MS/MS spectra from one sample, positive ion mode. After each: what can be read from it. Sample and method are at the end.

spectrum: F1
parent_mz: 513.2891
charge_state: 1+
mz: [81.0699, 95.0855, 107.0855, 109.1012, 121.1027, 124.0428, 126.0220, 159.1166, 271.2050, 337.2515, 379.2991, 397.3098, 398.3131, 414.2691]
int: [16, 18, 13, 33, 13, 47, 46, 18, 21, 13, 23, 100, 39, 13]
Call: Best ion formula, uncertain: C27H45O7S+. Another ion of the same compound would help confirm this. RT 3.8 min.

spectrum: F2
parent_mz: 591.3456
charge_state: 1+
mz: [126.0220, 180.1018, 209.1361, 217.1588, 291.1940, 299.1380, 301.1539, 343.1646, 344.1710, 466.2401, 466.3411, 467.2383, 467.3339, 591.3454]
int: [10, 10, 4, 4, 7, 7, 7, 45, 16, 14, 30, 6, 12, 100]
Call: No formula scored well. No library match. RT 3.7 min.

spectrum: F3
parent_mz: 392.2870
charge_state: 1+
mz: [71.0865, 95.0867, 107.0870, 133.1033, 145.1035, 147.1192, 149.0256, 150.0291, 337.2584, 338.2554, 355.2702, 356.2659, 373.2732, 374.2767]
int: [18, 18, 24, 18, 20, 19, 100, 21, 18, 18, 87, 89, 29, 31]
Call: Composition C24H39O4+; not identified further. The selected precursor is its M+1 isotope peak. RT 3.7 min.

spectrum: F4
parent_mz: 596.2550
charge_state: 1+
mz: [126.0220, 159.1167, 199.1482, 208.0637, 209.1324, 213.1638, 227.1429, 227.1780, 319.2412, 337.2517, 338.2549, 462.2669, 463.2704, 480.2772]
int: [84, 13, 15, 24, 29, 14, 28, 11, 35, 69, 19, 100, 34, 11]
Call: [M+H]+ of C26H45NO10S2; a weak lead is 3-Sulfocholyltaurine, CC(CCC(=O)NCCS(=O)(=O)O)C1CCC2C3C(O)CC4CC(OS(=O)(=O)O)CCC4(C)C3CC(O)C12C or something close to it. Likely class: Steroids and steroid derivatives. Confidence 0.52. RT 3.7 min.
Peak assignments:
  m/z 126.0220 C2H8NO3S+
  m/z 159.1167 C12H15+
  m/z 199.1482 C15H19+
  m/z 208.0637 C7H14NO4S+
  m/z 209.1324 C16H17+
  m/z 213.1638 C16H21+
  m/z 227.1429 C16H19O+
  m/z 227.1780 C17H23+
  m/z 319.2412 C24H31+
  m/z 337.2517 C24H33O+
  m/z 462.2669 C22H40NO9+
  m/z 480.2772 C22H42NO10+
Structure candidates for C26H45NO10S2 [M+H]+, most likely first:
  3-Sulfocholyltaurine, CC(CCC(=O)NCCS(=O)(=O)O)C1CCC2C3C(O)CC4CC(OS(=O)(=O)O)CCC4(C)C3CC(O)C12C, p=40%
  CC(CCC(=O)NCCS(=O)(=O)O)C1CCC2C3C(OS(=O)(=O)O)CC4CC(O)CCC4(C)C3CC(O)C12C, p=13%
  CC(CCC(=O)NCCS(=O)(=O)O)C1CCC2C3C(OS(=O)(=O)O)C(O)C4CC(O)CCC4(C)C3CCC12C, p=6%
  none of these, p=41%

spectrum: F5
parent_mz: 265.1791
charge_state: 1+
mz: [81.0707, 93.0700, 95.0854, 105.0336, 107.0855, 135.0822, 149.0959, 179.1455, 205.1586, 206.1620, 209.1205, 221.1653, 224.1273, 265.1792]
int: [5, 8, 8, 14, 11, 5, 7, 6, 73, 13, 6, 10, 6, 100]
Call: Composition C16H25O3+; not identified further. A better scan would help confirm this. Confidence 0.98. RT 3.7 min.
Peak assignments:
  m/z 81.0707 C6H9+
  m/z 93.0700 C7H9+
  m/z 95.0854 C7H11+
  m/z 105.0336 C7H5O+
  m/z 107.0855 C8H11+
  m/z 149.0959 C10H13O+
  m/z 205.1586 C14H21O+ (C2H4O2 lost)
  m/z 265.1792 C16H25O3+ (precursor)

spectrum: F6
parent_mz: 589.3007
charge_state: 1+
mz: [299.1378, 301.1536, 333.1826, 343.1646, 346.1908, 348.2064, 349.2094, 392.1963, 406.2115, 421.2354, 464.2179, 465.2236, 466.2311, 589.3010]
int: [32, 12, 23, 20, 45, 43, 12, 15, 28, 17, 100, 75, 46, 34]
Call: Ion C33H41N4O6+, likely [M+H]+ of C33H40N4O6; structure open. Confidence 0.86. RT 3.8 min.
Peak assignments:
  m/z 299.1378 C17H19N2O3+
  m/z 301.1536 C17H21N2O3+
  m/z 333.1826 C18H25N2O4+
  m/z 343.1646 C19H23N2O4+
  m/z 346.1908 C22H24N3O+
  m/z 348.2064 C22H26N3O+
  m/z 392.1963 C23H26N3O3+
  m/z 406.2115 C24H28N3O3+
  m/z 464.2179 C26H30N3O5+
  m/z 465.2236 C26H31N3O5+•
  m/z 466.2311 C26H32N3O5+
  m/z 589.3010 C33H41N4O6+ (precursor)
Structure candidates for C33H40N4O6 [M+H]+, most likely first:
  CC=C1C(=CC2=NC(=Cc3[nH]c(CC4NC(=O)C(CC)=C4C)c(C)c3CCC(=O)O)C(CCC(=O)O)=C2C)NC(=O)C1C (in silico), p=13%
  none of these, p=87%

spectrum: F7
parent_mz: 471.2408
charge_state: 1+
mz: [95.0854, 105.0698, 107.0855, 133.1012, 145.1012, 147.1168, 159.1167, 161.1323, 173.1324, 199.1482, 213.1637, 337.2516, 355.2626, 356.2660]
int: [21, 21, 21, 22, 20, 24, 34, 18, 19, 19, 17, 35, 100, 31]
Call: Best ion formula, uncertain: C24H39O7S+. Confidence 0.74. RT 3.7 min.
Peak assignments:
  m/z 95.0854 C7H11+
  m/z 105.0698 C8H9+
  m/z 107.0855 C8H11+
  m/z 133.1012 C10H13+
  m/z 145.1012 C11H13+
  m/z 147.1168 C11H15+
  m/z 159.1167 C12H15+
  m/z 161.1323 C12H17+
  m/z 173.1324 C13H17+
  m/z 199.1482 C15H19+
  m/z 213.1637 C16H21+

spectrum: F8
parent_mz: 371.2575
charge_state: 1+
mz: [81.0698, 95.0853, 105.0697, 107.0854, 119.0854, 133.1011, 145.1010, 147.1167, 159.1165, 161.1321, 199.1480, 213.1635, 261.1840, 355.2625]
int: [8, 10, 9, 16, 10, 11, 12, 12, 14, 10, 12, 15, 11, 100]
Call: Composition C24H35O3+; not identified further. Confidence 1.00. RT 3.8 min.
Peak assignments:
  m/z 81.0698 C6H9+
  m/z 95.0853 C7H11+
  m/z 105.0697 C8H9+
  m/z 107.0854 C8H11+
  m/z 119.0854 C9H11+
  m/z 133.1011 C10H13+
  m/z 145.1010 C11H13+
  m/z 147.1167 C11H15+
  m/z 159.1165 C12H15+
  m/z 161.1321 C12H17+
  m/z 199.1480 C15H19+
  m/z 213.1635 C16H21+
  m/z 261.1840 C17H25O2+

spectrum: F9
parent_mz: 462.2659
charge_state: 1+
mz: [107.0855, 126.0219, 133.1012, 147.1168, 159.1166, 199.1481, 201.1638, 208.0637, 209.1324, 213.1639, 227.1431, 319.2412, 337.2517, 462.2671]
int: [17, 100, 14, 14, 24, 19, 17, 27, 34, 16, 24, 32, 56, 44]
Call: Best ion formula, uncertain: C26H40NO4S+. Confidence 0.64. RT 3.6 min.
Peak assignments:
  m/z 107.0855 C8H11+
  m/z 126.0219 C2H8NO3S+
  m/z 133.1012 C10H13+
  m/z 147.1168 C11H15+
  m/z 159.1166 C12H15+
  m/z 199.1481 C15H19+
  m/z 201.1638 C15H21+
  m/z 208.0637 C7H14NO4S+
  m/z 209.1324 C16H17+
  m/z 213.1639 C16H21+
  m/z 227.1431 C16H19O+
  m/z 319.2412 C24H31+
  m/z 337.2517 C24H33O+
  m/z 462.2671 C26H40NO4S+ (precursor)

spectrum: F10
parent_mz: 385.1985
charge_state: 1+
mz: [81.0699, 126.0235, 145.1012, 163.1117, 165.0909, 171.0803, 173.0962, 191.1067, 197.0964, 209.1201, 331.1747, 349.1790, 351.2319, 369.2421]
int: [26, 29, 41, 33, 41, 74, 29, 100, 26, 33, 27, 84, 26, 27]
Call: Best ion formula, uncertain: C23H29O5+. Confidence 0.78. RT 3.6 min.
Peak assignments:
  m/z 81.0699 C6H9+
  m/z 145.1012 C11H13+
  m/z 163.1117 C11H15O+
  m/z 165.0909 C10H13O2+
  m/z 171.0803 C12H11O+
  m/z 173.0962 C12H13O+
  m/z 191.1067 C12H15O2+
  m/z 197.0964 C14H13O+
  m/z 349.1790 C23H25O3+ (2 H2O lost)

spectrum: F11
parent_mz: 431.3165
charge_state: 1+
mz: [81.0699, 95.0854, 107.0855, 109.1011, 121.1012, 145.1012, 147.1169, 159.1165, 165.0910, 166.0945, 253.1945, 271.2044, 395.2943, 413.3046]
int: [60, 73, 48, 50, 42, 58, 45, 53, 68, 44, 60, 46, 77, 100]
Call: Composition C27H43O4+; not identified further. A better scan would help confirm this. Confidence 0.98. RT 3.6 min.
Peak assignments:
  m/z 81.0699 C6H9+
  m/z 95.0854 C7H11+
  m/z 107.0855 C8H11+
  m/z 109.1011 C8H13+
  m/z 121.1012 C9H13+
  m/z 145.1012 C11H13+
  m/z 147.1169 C11H15+
  m/z 159.1165 C12H15+
  m/z 165.0910 C10H13O2+
  m/z 253.1945 C19H25+
  m/z 271.2044 C19H27O+
  m/z 395.2943 C27H39O2+ (2 H2O lost)
  m/z 413.3046 C27H41O3+ (H2O lost)
Structure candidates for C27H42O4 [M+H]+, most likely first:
  Hecogenin, CC1CCC2(OC1)OC1CC3C4CCC5CC(O)CCC5(C)C4CC(=O)C3(C)C1C2C, p=14%
  none of these, p=86%

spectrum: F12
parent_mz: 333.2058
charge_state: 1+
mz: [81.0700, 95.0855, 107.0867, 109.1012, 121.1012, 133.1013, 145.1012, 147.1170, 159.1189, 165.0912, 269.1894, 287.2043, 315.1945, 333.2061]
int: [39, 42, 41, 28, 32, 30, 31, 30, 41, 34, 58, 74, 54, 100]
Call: Ion C20H29O4+, likely [M+H]+ of C20H28O4; structure open. RT 3.7 min.

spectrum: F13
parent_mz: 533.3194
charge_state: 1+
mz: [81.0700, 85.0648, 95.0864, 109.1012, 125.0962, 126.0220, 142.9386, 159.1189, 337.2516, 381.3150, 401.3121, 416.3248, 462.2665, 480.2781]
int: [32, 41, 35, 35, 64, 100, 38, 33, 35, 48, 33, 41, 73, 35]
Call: Fragments with one fitting formula: 109.1012 C8H13+, 95.0864 C7H11+, 81.0700 C6H9+. No formula scored well. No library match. RT 3.7 min.

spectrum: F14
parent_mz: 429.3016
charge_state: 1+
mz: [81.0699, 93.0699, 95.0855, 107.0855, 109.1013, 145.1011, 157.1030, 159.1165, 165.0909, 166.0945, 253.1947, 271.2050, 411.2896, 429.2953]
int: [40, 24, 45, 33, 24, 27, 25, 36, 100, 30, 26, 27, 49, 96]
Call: Precursor loses H2O to 411.2896. Formula candidates: C27H41O4+ 0.73. Assuming C27H41O4+: fragment formulas: 411.2896 C27H39O3+, 271.2050 C19H27O+, 253.1947 C19H25+, 165.0909 C10H13O2+, 159.1165 C12H15+, 145.1011 C11H13+, 109.1013 C8H13+, 107.0855 C8H11+, 95.0855 C7H11+, 93.0699 C7H9+, 81.0699 C6H9+. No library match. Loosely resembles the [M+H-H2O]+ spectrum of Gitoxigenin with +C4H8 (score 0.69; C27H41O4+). RT 3.8 min.

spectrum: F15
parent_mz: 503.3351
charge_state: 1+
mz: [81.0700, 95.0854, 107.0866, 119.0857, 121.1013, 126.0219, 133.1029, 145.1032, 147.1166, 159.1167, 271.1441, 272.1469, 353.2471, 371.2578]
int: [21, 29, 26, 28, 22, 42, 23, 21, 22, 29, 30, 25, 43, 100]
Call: Composition C30H47O6+; not identified further. RT 3.6 min.

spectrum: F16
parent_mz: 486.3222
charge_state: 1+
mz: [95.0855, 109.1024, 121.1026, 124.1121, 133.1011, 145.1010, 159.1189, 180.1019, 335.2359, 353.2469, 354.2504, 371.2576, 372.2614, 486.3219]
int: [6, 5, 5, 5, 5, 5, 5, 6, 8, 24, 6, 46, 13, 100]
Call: Best ion formula, uncertain: C29H44NO5+. Confidence 0.56. RT 3.7 min.
Peak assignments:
  m/z 95.0855 C7H11+
  m/z 124.1121 C8H14N+
  m/z 133.1011 C10H13+
  m/z 145.1010 C11H13+
  m/z 180.1019 C10H14NO2+
  m/z 335.2359 C24H31O+
  m/z 353.2469 C24H33O2+
  m/z 371.2576 C24H35O3+
  m/z 486.3219 C29H44NO5+ (precursor)

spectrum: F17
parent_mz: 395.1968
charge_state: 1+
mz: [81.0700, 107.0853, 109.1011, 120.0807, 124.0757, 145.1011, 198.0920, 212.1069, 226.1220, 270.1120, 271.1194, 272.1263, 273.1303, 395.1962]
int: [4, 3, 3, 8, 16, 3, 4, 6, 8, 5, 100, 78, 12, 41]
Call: Best ion formula, uncertain: C23H27N2O4+. Confidence 0.81. RT 3.7 min.
Peak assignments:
  m/z 81.0700 C6H9+
  m/z 120.0807 C8H10N+
  m/z 124.0757 C7H10NO+
  m/z 212.1069 C14H14NO+
  m/z 226.1220 C15H16NO+
  m/z 270.1120 C16H16NO3+
  m/z 271.1194 C16H17NO3+•
  m/z 272.1263 C16H18NO3+
  m/z 395.1962 C23H27N2O4+ (precursor)

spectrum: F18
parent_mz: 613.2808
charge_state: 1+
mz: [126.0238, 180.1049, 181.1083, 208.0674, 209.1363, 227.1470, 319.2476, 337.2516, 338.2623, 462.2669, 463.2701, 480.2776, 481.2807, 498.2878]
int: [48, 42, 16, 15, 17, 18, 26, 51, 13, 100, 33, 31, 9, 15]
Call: [M+NH4]+ of C26H45NO10S2; a weak lead is 3-Sulfocholyltaurine, CC(CCC(=O)NCCS(=O)(=O)O)C1CCC2C3C(O)CC4CC(OS(=O)(=O)O)CCC4(C)C3CC(O)C12C or something close to it. Confidence 0.52. RT 3.7 min.
Peak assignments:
  m/z 126.0238 C5H6N2S+•
  m/z 180.1049 C7H18NO2S+
  m/z 208.0674 C10H12N2OS+•
  m/z 209.1363 C13H21S+
  m/z 227.1470 C13H23OS+
  m/z 462.2669 C22H40NO9+
  m/z 480.2776 C22H42NO10+
Structure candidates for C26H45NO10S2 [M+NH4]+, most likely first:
  3-Sulfocholyltaurine, CC(CCC(=O)NCCS(=O)(=O)O)C1CCC2C3C(O)CC4CC(OS(=O)(=O)O)CCC4(C)C3CC(O)C12C, p=28%
  CC(CCC(=O)NCCS(=O)(=O)O)C1CCC2C3C(OS(=O)(=O)O)CC4CC(O)CCC4(C)C3CC(O)C12C, p=14%
  CC(CCC(=O)NCCS(=O)(=O)O)C1CCC2C3C(O)CC4CC(O)CCC4(C)C3CC(OS(=O)(=O)O)C12C (in silico), p=3%
  none of these, p=55%

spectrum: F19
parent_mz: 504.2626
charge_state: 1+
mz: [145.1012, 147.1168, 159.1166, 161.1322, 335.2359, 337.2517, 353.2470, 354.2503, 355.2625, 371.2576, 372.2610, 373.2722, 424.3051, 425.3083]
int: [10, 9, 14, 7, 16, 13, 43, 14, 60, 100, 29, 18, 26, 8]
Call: Composition C24H42NO8S+; not identified further. A better scan would help confirm this. Much of the strong signal is not assigned to this ion. RT 3.7 min.

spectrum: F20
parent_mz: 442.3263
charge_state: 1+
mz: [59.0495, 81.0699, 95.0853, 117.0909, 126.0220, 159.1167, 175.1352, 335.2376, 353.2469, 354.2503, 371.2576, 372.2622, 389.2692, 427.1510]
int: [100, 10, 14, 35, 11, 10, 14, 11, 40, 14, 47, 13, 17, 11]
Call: Fragments with one fitting formula: 159.1167 C12H15+, 95.0853 C7H11+, 81.0699 C6H9+, 59.0495 C3H7O+. Formula candidates: C23H44N3O5+ 0.11. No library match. RT 3.7 min.

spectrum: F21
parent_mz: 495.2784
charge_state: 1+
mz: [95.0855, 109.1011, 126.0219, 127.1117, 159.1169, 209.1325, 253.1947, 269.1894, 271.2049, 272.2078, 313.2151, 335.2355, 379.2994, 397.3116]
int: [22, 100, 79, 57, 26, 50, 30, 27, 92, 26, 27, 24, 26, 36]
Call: Fragments with one fitting formula: 159.1169 C12H15+, 109.1011 C8H13+, 95.0855 C7H11+. No formula scored well. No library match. RT 3.8 min.

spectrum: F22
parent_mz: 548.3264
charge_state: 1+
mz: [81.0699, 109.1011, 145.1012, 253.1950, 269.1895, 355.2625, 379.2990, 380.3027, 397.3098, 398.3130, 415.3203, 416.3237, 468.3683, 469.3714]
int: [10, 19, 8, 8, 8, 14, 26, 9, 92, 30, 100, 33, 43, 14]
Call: Best ion formula, uncertain: C27H50NO8S+. RT 3.8 min.

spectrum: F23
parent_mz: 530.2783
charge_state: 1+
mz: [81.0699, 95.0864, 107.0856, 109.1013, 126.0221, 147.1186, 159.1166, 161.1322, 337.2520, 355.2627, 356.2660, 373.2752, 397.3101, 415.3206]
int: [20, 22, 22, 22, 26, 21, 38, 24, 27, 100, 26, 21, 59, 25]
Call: Fragments with one fitting formula: 161.1322 C12H17+, 159.1166 C12H15+, 109.1013 C8H13+, 107.0856 C8H11+, 95.0864 C7H11+, 81.0699 C6H9+. No formula scored well. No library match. RT 3.7 min.

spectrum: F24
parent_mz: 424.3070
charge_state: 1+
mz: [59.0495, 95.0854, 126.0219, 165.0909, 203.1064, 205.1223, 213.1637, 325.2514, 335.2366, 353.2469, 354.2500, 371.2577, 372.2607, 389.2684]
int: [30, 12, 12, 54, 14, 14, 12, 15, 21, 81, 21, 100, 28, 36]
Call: Likely 3-alpha-7-beta-12-keto, CC(CCC(=O)O)C1CCC2C3C(O)CC4CC(O)CCC4(C)C3CC(=O)C12C or a close isomer (C24H38O5, [M+NH4]+). Confidence 0.82. RT 3.7 min.
Peak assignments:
  m/z 59.0495 C3H7O+
  m/z 95.0854 C7H11+
  m/z 165.0909 C10H13O2+
  m/z 203.1064 C13H15O2+
  m/z 205.1223 C13H17O2+
  m/z 213.1637 C16H21+
  m/z 325.2514 C23H33O+ (CH9NO4 lost)
  m/z 335.2366 C24H31O+ (H11NO4 lost)
  m/z 353.2469 C24H33O2+ (H9NO3 lost)
  m/z 371.2577 C24H35O3+ (2 H2O + NH3 lost)
  m/z 389.2684 C24H37O4+ (H2O + NH3 lost)
Structure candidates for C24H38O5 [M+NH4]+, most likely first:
  3-alpha-7-beta-12-keto, CC(CCC(=O)O)C1CCC2C3C(O)CC4CC(O)CCC4(C)C3CC(=O)C12C, p=41%
  3alpha,12beta-Dihydroxy-11-oxo-5beta-cholan-24-oic Acid, CC(CCC(=O)O)C1CCC2C3CCC4CC(O)CCC4(C)C3C(=O)C(O)C12C, p=10%
  CC(CCC(=O)O)C1CC(=O)C2C3CCC4CC(O)CCC4(C)C3CC(O)C12C, p=6%
  none of these, p=43%

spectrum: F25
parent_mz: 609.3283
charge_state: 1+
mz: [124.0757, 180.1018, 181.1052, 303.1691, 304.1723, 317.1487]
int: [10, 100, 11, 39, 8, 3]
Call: Best ion formula, uncertain: C33H45N4O7+. Confidence 0.87. RT 3.6 min.
Peak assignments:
  m/z 124.0757 C7H10NO+
  m/z 180.1018 C10H14NO2+
  m/z 303.1691 C17H23N2O3+

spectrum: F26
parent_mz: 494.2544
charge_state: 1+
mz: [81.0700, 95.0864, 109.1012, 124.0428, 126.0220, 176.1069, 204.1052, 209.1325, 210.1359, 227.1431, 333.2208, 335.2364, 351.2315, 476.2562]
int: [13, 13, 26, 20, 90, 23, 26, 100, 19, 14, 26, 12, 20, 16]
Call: Best ion formula, uncertain: C26H40NO6S+. Confidence 0.53. RT 3.7 min.
Peak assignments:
  m/z 81.0700 C6H9+
  m/z 95.0864 C7H11+
  m/z 109.1012 C8H13+
  m/z 124.0428 C3H10NO2S+
  m/z 126.0220 C2H8NO3S+
  m/z 176.1069 C11H14NO+
  m/z 204.1052 C9H18NO2S+
  m/z 209.1325 C16H17+
  m/z 227.1431 C16H19O+
  m/z 333.2208 C24H29O+
  m/z 335.2364 C24H31O+
  m/z 351.2315 C24H31O2+

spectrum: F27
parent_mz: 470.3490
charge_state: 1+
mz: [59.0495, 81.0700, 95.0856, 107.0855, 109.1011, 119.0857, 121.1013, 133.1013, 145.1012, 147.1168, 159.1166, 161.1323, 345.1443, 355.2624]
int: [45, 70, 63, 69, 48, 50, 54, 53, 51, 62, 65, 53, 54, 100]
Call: Best ion formula, uncertain: C26H48NO6+. A better scan would help confirm this. Confidence 0.51. RT 3.6 min.
Peak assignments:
  m/z 59.0495 C3H7O+
  m/z 81.0700 C6H9+
  m/z 95.0856 C7H11+
  m/z 107.0855 C8H11+
  m/z 109.1011 C8H13+
  m/z 119.0857 C9H11+
  m/z 121.1013 C9H13+
  m/z 133.1013 C10H13+
  m/z 145.1012 C11H13+
  m/z 147.1168 C11H15+
  m/z 159.1166 C12H15+
  m/z 161.1323 C12H17+
  m/z 355.2624 C24H35O2+

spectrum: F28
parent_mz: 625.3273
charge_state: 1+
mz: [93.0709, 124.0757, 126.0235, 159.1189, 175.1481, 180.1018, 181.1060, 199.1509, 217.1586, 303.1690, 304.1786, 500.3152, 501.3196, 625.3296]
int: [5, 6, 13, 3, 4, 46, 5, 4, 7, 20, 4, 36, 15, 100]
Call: No formula scored well. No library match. RT 3.7 min.

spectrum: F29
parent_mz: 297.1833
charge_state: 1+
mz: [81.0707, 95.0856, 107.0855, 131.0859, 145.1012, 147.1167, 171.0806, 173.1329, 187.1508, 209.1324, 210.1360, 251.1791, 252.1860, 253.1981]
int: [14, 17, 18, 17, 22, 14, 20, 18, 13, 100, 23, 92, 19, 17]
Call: Precursor loses CH2O2 to 251.1791. Formula candidates: C20H25O2+ 0.53. Assuming C20H25O2+: main product ions: 251.1791 C19H23+, 209.1324 C16H17+, 173.1329 C13H17+, 171.0806 C12H11O+, 147.1167 C11H15+, 145.1012 C11H13+, 131.0859 C10H11+, 107.0855 C8H11+, 95.0856 C7H11+, 81.0707 C6H9+. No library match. RT 3.6 min.

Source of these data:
Sample origin: Mus musculus
MS platform: Q-Exactive
Preparation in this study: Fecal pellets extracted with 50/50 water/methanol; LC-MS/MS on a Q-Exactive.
Dose: 4 weeks
Time: collection 6
Cage: 10
Setting: In chamber
Genotype: LDLR knockout
Treatment: intermittent hypoxia (IHH)
Medium: high-fat diet
Extract: 50/50 water/methanol
Latitude and longitude as deposited: 32.84 N, 117.26 W
Material: feces
Study: Mouse Fecal Metabolites
Keywords: Mouse, Fecal, Feces
MassIVE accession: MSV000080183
